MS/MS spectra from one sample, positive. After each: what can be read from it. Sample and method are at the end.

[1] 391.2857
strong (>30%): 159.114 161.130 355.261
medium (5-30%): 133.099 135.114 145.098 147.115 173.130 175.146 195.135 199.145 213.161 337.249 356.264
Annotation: C24H39O4+; most likely C24H38O4 as [M+H]+. No structure assigned. Class: Steroids and steroid derivatives. Confidence 0.81. RT = 288 s.
Peak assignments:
337.249 = C24H33O+ (3 H2O lost)
213.161 = C16H21+
199.145 = C15H19+
195.135 = C12H19O2+
175.146 = C13H19+
173.130 = C13H17+
161.130 = C12H17+
159.114 = C12H15+
147.115 = C11H15+
135.114 = C10H15+
133.099 = C10H13+
Candidates, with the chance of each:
CC(CCC(=O)O)C1CCC2C3CC(=O)C4CC(O)CCC4(C)C3CCC12C as [M+H]+ (16%)
3beta,7beta-Dihydroxychol-5-en-24-oic Acid, CC(CCC(=O)O)C1CCC2C3C(O)C=C4CC(O)CCC4(C)C3CCC12C as [M+H]+ (6%)
Muricholic acid, CC(CCC(=O)O)C1CCC2C3C(O)C(O)C4CC(O)CCC4(C)C3CCC12C as [M+H-H2O]+ (4%)
12alpha-hydroxy-3-oxo-5beta-cholan-24-oate, CC(CCC(=O)O)C1CCC2C3CCC4CC(=O)CCC4(C)C3CC(O)C12C as [M+H]+ (4%)
none of these (70%)

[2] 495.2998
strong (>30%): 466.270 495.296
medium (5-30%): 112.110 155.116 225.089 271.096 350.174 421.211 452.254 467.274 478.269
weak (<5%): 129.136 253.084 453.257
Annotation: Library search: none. Formula: undetermined. Low-mass fragments fit 129.136 C7H17N2+, 112.110 C7H14N+. RT = 171 s

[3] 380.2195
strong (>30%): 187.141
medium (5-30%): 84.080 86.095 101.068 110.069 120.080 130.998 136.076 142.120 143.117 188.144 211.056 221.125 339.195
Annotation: Tentatively Thr-Ile-Phe, CCC(C)C(NC(=O)C(N)C(C)O)C(=O)NC(Cc1ccccc1)C(=O)O or a related isomer (C19H29N3O5, [M+H]+). Class: Polypeptides. Confidence 0.52. RT = 190 s.
Peak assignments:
221.125 = C12H17N2O2+
187.141 = C9H19N2O2+
143.117 = C7H15N2O+
142.120 = C8H16NO+
120.080 = C8H10N+
86.095 = C5H12N+
84.080 = C5H10N+
Candidates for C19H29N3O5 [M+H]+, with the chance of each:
Thr-Ile-Phe, CCC(C)C(NC(=O)C(N)C(C)O)C(=O)NC(Cc1ccccc1)C(=O)O (44%)
Thr-Leu-Phe, CC(C)CC(NC(=O)C(N)C(C)O)C(=O)NC(Cc1ccccc1)C(=O)O (7%)
none of these (49%)

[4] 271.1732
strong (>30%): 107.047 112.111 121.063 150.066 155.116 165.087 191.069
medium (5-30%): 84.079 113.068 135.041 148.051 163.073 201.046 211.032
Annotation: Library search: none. Formula: undetermined. Low-mass fragments fit 112.111 C7H14N+. RT = 173 s

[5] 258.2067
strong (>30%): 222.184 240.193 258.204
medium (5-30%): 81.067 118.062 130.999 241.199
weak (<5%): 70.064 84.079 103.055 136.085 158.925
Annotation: C14H28NO3+; most likely C14H27NO3 as [M+H]+. No structure assigned. This scan alone may not settle the call. Confidence 0.87. RT = 178 s.
Peak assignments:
258.204 = precursor
240.193 = C14H26NO2+ (H2O lost)
70.064 = C4H8N+
Candidates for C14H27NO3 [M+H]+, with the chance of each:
CC1NC(CCCCCCCC(=O)O)CCC1O (11%)
none of these (89%)

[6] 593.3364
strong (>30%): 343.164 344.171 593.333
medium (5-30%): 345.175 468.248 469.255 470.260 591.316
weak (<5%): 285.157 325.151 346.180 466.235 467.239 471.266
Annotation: C33H45N4O6+; most likely C33H44N4O6 as [M+H]+. No structure assigned. Class: Tetrapyrroles and derivatives. Confidence 0.88. RT = 246 s.
Peak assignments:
593.333 = precursor
469.255 = C28H37O6+
468.248 = C31H34NO3+
344.171 = C22H22N3O+
Candidates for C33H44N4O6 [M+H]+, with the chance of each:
CCC1=C(C)C(=O)NC1CC1=NC(=Cc2[nH]c(CC3NC(=O)C(CC)C3C)c(C)c2CCC(=O)O)C(CCC(=O)O)=C1C (in silico) (12%)
CCC=C(C)C(Cc1[nH]c(C=C2N=C(CC3NC(=O)C(C)=C3CC)C(C)=C2CCC(=O)O)c(CCC(=O)O)c1C)NC=O (4%)
none of these (84%)

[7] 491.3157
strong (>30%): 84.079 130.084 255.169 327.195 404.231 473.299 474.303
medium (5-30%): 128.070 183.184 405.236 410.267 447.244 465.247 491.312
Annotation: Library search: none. Formula: undetermined. Precursor loses H2O to 473.299. Low-mass fragments fit 128.070 C6H10NO2+, 84.079 C5H10N+. RT = 294 s

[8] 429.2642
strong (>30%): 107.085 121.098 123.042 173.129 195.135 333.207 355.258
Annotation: Ion formula probably C24H38NaO5+. This scan alone may not settle the call. Confidence 0.85. RT = 296 s.
Peak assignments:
355.258 = C22H36NaO2+ (C2H2O3 lost)
195.135 = C12H19O2+
173.129 = C13H17+
123.042 = C7H7O2+
107.085 = C8H11+

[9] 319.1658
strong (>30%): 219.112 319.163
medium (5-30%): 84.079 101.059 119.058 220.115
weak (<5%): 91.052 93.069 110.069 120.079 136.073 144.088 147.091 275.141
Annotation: Ion formula probably C17H23N2O4+. This scan alone may not settle the call. Confidence 0.74. RT = 155 s.
Peak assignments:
319.163 = precursor
219.112 = C12H15N2O2+
119.058 = C7H7N2+
101.059 = C5H9O2+
84.079 = C5H10N+

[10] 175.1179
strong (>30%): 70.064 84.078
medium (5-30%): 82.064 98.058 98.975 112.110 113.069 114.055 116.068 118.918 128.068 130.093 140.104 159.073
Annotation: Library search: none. Formula: undetermined. Low-mass fragments fit 113.069 C5H9N2O+, 112.110 C7H14N+, 82.064 C5H8N+, 70.064 C4H8N+. RT = 14 s

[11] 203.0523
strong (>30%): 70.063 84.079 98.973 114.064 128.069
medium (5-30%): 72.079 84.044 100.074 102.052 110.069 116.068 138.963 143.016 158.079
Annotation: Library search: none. Formula: undetermined. Low-mass fragments fit 84.044 C4H6NO+. RT = 14 s

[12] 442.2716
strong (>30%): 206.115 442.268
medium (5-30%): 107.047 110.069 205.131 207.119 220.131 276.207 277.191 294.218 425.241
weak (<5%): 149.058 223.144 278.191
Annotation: C25H36N3O4+; most likely C25H35N3O4 as [M+H]+. No structure assigned. Class: Phenols. Confidence 0.85. RT = 186 s.
Peak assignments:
442.268 = precursor
425.241 = C25H33N2O4+ (NH3 lost)
294.218 = C21H28N+
277.191 = C21H25+
223.144 = C17H19+
220.131 = C13H18NO2+
206.115 = C12H16NO2+
205.131 = C12H17N2O+
110.069 = C5H8N3+
107.047 = C7H7O+
Candidates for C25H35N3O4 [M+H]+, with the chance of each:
NCCCCN(CCCNC(=O)CCc1ccc(O)cc1)C(=O)CCc1ccc(O)cc1 (in silico) (11%)
O=C(CCc1ccc(O)cc1)NCCCCNCCCNC(=O)CCc1ccc(O)cc1 (in silico) (5%)
none of these (84%)

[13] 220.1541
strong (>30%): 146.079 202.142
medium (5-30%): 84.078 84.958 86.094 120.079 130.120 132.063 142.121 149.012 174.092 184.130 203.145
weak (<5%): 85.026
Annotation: Tentatively Miglustat, CCCCN1CC(O)C(O)C(O)C1CO (C10H21NO4, [M+H]+). Confidence 0.50. RT = 32 s.
Peak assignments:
202.142 = C10H20NO3+ (H2O lost)
184.130 = C10H18NO2+ (2 H2O lost)
146.079 = C6H12NO3+ (C4H10O lost)
142.121 = C8H16NO+ (C2H6O3 lost)
132.063 = C5H10NO3+ (C5H12O lost)
120.079 = C8H10N+
Candidates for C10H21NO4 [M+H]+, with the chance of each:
Miglustat, CCCCN1CC(O)C(O)C(O)C1CO (50%)
CCCCCN1CC(O)C(O)C(O)C1O (in silico) (4%)
none of these (46%)

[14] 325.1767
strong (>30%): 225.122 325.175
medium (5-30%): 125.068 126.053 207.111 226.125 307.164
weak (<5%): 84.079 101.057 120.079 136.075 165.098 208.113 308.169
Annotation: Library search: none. Formula: undetermined. Low-mass fragments fit 120.079 C8H10N+. RT = 165 s

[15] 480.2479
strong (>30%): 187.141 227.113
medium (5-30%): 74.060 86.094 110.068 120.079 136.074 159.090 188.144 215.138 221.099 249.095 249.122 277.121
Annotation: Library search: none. Formula: undetermined. Low-mass fragments fit 159.090 C10H11N2+, 120.079 C8H10N+, 74.060 C3H8NO+. RT = 211 s

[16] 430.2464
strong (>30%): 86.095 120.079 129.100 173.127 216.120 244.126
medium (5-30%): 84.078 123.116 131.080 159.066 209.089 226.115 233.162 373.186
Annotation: Ion formula probably C22H32N5O4+. Confidence 0.54. RT = 206 s.
Peak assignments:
244.126 = C10H18N3O4+
233.162 = C14H21N2O+
226.115 = C10H16N3O3+
209.089 = C10H13N2O3+
173.127 = C8H17N2O2+
159.066 = C10H9NO+•
131.080 = C5H11N2O2+
129.100 = C6H13N2O+
123.116 = C9H15+
120.079 = C8H10N+
86.095 = C5H12N+

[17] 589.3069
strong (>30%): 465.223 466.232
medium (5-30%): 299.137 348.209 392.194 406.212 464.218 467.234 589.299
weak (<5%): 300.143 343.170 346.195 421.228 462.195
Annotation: C33H41N4O6+; most likely C33H40N4O6 as [M+H]+. No structure assigned. Class: Tetrapyrroles and derivatives. Confidence 0.82. RT = 279 s.
Peak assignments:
589.299 = precursor
466.232 = C31H32NO3+
465.223 = C28H33O6+
464.218 = C31H30NO3+
421.228 = C22H33N2O6+
406.212 = C29H28NO+
348.209 = C15H30N3O6+
299.137 = C17H19N2O3+
Candidates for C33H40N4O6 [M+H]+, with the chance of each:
CC=C1C(=CC2=NC(=Cc3[nH]c(CC4NC(=O)C(CC)=C4C)c(C)c3CCC(=O)O)C(CCC(=O)O)=C2C)NC(=O)C1C (in silico) (13%)
none of these (87%)

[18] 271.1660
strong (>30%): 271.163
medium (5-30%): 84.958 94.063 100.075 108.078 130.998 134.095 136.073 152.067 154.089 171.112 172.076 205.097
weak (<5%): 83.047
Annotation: Ion formula probably C13H23N2O4+. This scan alone may not settle the call. RT = 128 s

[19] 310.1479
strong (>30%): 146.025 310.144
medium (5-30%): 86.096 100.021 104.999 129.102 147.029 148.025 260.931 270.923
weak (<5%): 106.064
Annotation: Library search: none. Candidate ion formulas, none certain: C16H24NO3S+ (score 0.66, explains 71%). The first would be C16H23NO3S as [M+H]+. Assuming C16H24NO3S+: fragments: 146.025 C5H8NO2S+, 106.064 C7H8N+, 104.999 C3H5O2S+, 100.021 C4H6NS+, 86.096 C5H12N+. RT = 142 s

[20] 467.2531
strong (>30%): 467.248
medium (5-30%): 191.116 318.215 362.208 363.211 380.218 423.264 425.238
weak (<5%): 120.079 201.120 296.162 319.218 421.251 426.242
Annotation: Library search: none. Formula: undetermined. Precursor loses C2H2O to 425.238. Low-mass fragments fit 120.079 C8H10N+. RT = 153 s

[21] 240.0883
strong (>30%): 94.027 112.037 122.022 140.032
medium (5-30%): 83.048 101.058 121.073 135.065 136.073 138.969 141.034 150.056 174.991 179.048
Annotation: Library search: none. Candidate ion formulas, none certain: C11H14NO5+ (score 0.50, explains 46%). The first would be C11H13NO5 as [M+H]+. Assuming C11H14NO5+: main product ions: 140.032 C6H6NO3+, 122.022 C6H4NO2+, 112.037 C5H6NO2+, 101.058 C5H9O2+, 83.048 C5H7O+. RT = 21 s

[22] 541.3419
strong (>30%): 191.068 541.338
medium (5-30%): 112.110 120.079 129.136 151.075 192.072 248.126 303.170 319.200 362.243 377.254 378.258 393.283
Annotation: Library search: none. Formula: undetermined. Low-mass fragments fit 129.136 C7H17N2+, 120.079 C8H10N+, 112.110 C7H14N+. RT = 173 s

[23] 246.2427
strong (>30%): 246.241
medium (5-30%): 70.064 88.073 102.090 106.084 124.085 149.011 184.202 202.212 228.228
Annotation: Composition C14H32NO2+; not identified further. Confidence 1.00. RT = 273 s.
Peak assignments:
246.241 = precursor
228.228 = C14H30NO+ (H2O lost)
106.084 = C4H12NO2+
102.090 = C5H12NO+
70.064 = C4H8N+
Candidates, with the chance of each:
2-[decyl(2-hydroxyethyl)amino]ethanol, CCCCCCCCCCN(CCO)CCO as [M+H]+ (45%)
Myristic acid, CCCCCCCCCCCCCC(=O)O as [M+NH4]+ (7%)
none of these (48%)

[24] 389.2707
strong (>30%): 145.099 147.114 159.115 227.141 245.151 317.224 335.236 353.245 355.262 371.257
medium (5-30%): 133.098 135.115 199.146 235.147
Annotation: Tentatively CC(CCC(=O)O)C1CCC2C3C(=O)C(O)C4CC(O)CCC4(C)C3CCC12C or a related isomer (C24H38O5, [M+H-H2O]+). Class: Steroids and steroid derivatives. Confidence 0.54. RT = 292 s.
Peak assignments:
353.245 = C24H33O2+ (2 H2O lost)
317.224 = C24H29+ (H8O4 lost)
245.151 = C16H21O2+
227.141 = C16H19O+
199.146 = C15H19+
159.115 = C12H15+
147.114 = C11H15+
145.099 = C11H13+
135.115 = C10H15+
Candidates, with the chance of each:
3,12-Diketocholanic acid, CC(CCC(=O)O)C1CCC2C3CCC4CC(=O)CCC4(C)C3CC(=O)C12C as [M+H]+ (27%)
CC(CCC(=O)O)C1CCC2C3C(=O)C(O)C4CC(O)CCC4(C)C3CCC12C as [M+H-H2O]+ (6%)
7-Ketodeoxycholic acid, CC(CCC(=O)O)C1CCC2C3C(=O)CC4CC(O)CCC4(C)C3CC(O)C12C as [M+H-H2O]+ (4%)
3,7-Diketocholanic acid, CC(CCC(=O)O)C1CCC2C3C(=O)CC4CC(=O)CCC4(C)C3CCC12C as [M+H]+ (3%)
CC(CCC(=O)O)C1CCC2C3C(=O)CC4CC(O)CCC4(C)C3C(O)CC12C as [M+H-H2O]+ (3%)
none of these (57%)

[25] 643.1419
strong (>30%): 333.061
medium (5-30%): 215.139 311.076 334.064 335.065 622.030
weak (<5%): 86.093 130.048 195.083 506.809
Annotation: Ion formula probably C24H28N8NaO8S2+. Confidence 0.79. RT = 234 s.
Peak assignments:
215.139 = C13H20NaO+
130.048 = C5H8NO3+
Candidates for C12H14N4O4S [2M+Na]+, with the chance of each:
Sulfadoxine, COc1ncnc(NS(=O)(=O)c2ccc(N)cc2)c1OC (30%)
Sulfadimethoxine, COc1cc(NS(=O)(=O)c2ccc(N)cc2)nc(OC)n1 (6%)
none of these (64%)

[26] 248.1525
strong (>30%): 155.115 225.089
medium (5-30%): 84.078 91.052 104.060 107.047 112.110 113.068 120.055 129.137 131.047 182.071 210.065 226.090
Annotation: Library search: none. Formula: undetermined. Low-mass fragments fit 129.137 C7H17N2+. RT = 170 s

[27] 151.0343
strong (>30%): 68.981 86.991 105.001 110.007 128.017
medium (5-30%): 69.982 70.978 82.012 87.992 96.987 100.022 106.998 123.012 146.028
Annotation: Likely magnesium adduct ion: MgC5H7N2O2+. Confidence 0.53. RT = 13 s

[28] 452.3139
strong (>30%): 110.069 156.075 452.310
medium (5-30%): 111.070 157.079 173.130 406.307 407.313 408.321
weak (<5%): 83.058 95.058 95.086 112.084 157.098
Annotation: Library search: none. Formula: undetermined. Low-mass fragments fit 173.130 C13H17+. RT = 258 s

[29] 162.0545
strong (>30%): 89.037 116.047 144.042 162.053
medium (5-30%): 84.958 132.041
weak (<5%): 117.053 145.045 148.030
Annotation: Ion formula probably C9H8NO2+. This scan alone may not settle the call. RT = 158 s

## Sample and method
Sample origin: Mus musculus
Instrument: maXis
Genotype: TH-Cre
Time: day 1 of C21
Treatment: control virus (no DREADD) with C21
Material: feces
